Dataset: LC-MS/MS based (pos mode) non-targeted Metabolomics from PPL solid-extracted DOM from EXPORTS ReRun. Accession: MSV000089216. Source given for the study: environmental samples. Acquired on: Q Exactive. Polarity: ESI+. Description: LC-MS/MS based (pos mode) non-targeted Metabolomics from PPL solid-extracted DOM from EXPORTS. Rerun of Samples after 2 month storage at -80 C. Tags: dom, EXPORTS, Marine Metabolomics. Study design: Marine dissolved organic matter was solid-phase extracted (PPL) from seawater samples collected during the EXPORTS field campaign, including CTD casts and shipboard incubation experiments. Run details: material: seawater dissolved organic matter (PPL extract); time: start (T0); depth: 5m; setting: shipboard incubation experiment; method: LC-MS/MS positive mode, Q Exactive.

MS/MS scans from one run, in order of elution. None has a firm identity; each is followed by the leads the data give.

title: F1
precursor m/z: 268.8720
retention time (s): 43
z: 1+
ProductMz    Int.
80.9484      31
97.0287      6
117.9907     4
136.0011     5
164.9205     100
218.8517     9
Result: Likely inorganic or metal-containing ion. Estimated probability 0.80.

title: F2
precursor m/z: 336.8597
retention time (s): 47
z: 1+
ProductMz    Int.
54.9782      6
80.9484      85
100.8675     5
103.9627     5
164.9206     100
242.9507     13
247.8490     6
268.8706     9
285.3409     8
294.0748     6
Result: Likely inorganic or metal-containing ion. Estimated probability 0.80.

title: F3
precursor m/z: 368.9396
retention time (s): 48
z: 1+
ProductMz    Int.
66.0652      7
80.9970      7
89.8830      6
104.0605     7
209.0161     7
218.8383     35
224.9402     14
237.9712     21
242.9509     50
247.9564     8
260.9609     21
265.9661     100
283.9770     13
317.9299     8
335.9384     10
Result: Likely inorganic or metal-containing ion. Estimated probability 0.80.

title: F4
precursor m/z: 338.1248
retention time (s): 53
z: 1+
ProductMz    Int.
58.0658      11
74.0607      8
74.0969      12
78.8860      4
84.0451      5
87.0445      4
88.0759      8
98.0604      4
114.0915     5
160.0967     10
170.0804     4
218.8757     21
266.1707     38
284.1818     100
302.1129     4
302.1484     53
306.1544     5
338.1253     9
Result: Neutral losses: HCl to 302.1484. Low-mass fragments fit 88.0759 C4H10NO+, 74.0969 C4H12N+, 74.0607 C3H8NO+, 58.0658 C3H8N+.

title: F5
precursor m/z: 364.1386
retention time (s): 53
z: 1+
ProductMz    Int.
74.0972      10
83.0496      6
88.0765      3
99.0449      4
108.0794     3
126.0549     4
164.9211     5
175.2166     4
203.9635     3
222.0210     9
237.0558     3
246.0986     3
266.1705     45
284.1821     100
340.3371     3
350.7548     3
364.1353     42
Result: Neutral losses: SO3 to 284.1821. Low-mass fragments fit 83.0496 C5H7O+.

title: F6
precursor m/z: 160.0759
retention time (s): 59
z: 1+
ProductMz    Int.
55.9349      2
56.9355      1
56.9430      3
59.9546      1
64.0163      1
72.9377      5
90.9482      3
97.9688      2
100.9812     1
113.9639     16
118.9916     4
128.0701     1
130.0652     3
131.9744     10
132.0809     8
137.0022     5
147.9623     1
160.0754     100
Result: Neutral losses: CO to 132.0809, CH2O to 130.0652. Low-mass fragments fit 132.0809 C9H10N+, 130.0652 C9H8N+. Commonly read as 130.0652 (indole methylene), though other structures fit.

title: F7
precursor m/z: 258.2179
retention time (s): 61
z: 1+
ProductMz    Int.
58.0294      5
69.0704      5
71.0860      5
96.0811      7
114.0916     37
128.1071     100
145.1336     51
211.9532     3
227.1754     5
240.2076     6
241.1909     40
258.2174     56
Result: [M+H]+ of C13H27N3O2; best candidate, uncertain: 6-amino-N-[6-(methylamino)-6-oxohexyl]hexanamide, CNC(=O)CCCCCNC(=O)CCCCCN. Estimated probability 0.57.
Peak assignments: 58.0294 C2H4NO+; 69.0704 C5H9+; 71.0860 C5H11+; 96.0811 C6H10N+; 114.0916 C6H12NO+; 128.1071 C7H14NO+; 145.1336 C7H17N2O+; 227.1754 C12H23N2O2+; 240.2076 C13H26N3O+; 241.1909 C13H25N2O2+; 258.2174 precursor
Possible structures for C13H27N3O2 [M+H]+ (probability): 6-amino-N-[6-(methylamino)-6-oxohexyl]hexanamide, CNC(=O)CCCCCNC(=O)CCCCCN: 57%; none of these: 43%

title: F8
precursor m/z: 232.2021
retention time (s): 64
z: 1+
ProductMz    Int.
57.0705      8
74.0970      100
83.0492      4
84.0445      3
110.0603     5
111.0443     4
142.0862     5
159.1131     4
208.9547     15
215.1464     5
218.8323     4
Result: Tentative formulas, best first: C11H26N3O2+ (59% of fragment height). Low-mass fragments fit 74.0970 C4H12N+, 57.0705 C4H9+.
